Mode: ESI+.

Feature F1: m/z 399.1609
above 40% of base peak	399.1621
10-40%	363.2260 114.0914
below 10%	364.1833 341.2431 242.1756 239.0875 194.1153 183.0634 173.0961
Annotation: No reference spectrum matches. No formula scored well. Fragments with one fitting formula: 114.0914 C6H12NO+. RT = 4.8 min

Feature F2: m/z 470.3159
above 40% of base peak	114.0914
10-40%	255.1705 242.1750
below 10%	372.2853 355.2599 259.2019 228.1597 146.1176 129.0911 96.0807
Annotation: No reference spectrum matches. No formula scored well. Fragments with one fitting formula: 146.1176 C7H16NO2+, 129.0911 C7H13O2+, 114.0914 C6H12NO+, 96.0807 C6H10N+. RT = 4.8 min

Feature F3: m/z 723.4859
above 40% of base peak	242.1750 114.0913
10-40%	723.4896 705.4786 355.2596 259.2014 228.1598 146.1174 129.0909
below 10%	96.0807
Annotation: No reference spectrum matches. Ranked ion formulas (unconfirmed): C43H68N2O5P+, score 0.14. Fragments with one fitting formula: 129.0909 C7H13O2+, 114.0913 C6H12NO+, 96.0807 C6H10N+. RT = 4.8 min

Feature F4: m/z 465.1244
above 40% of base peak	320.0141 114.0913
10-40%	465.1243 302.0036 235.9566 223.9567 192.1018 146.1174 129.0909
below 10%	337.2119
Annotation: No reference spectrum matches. No formula scored well. Fragments with one fitting formula: 146.1174 C7H16NO2+, 129.0909 C7H13O2+, 114.0913 C6H12NO+. RT = 4.8 min

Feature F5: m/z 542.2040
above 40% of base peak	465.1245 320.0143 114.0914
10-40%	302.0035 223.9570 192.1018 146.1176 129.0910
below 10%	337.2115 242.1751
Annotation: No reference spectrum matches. No formula scored well. Fragments with one fitting formula: 146.1176 C7H16NO2+, 129.0910 C7H13O2+, 114.0914 C6H12NO+. RT = 4.9 min

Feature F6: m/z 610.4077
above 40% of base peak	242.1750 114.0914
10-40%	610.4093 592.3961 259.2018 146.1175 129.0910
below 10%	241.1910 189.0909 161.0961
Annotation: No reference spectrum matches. Ranked ion formulas (unconfirmed): C32H56N3O8+, score 0.78. If right, neutral C32H55N3O8, [M+H]+. If C32H56N3O8+: peaks explained: 592.3961 C32H54N3O7+, 259.2018 C13H27N2O3+, 242.1750 C13H24NO3+, 241.1910 C13H25N2O2+, 189.0909 C12H13O2+, 161.0961 C11H13O+, 146.1175 C7H16NO2+, 129.0910 C7H13O2+, 114.0914 C6H12NO+. Losses from the precursor: H2O to 592.3961. RT = 4.9 min

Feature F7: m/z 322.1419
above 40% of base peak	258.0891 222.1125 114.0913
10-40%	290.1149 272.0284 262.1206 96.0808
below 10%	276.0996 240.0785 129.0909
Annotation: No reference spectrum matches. No formula scored well. Losses from the precursor: CH4O to 290.1149, C2H4O2 to 262.1206. Fragments with one fitting formula: 114.0913 C6H12NO+, 96.0808 C6H10N+. RT = 4.9 min

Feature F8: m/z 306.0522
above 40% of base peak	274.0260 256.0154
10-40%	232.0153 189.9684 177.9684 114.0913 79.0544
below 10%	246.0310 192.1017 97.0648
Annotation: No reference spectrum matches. Ranked ion formulas (unconfirmed): C15H13ClNO4+, score 0.17. Losses from the precursor: CH4O to 274.0260. Fragments with one fitting formula: 97.0648 C6H9O+, 79.0544 C6H7+. RT = 4.9 min

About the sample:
Source given for the study: environmental samples
Instrument: Q Exactive
Study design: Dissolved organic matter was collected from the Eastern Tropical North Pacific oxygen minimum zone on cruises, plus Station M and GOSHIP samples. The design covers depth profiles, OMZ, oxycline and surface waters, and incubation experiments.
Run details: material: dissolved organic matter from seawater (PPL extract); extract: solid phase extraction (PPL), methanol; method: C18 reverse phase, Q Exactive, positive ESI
Dataset: Lab ETNP 2017 and 2018
